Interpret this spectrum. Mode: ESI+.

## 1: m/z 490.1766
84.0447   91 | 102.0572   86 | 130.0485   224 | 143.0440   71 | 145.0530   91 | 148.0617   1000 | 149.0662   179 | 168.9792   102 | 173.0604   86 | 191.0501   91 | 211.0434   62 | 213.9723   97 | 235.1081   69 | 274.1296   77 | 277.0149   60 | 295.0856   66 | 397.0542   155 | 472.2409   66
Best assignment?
Formula: undetermined. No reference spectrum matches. Observed at 0.3 min.

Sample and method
Source: Citrus medica
Instrument: maXis 4G
Run details: material: leaf; extract: ethanol; strain: Citron
Title: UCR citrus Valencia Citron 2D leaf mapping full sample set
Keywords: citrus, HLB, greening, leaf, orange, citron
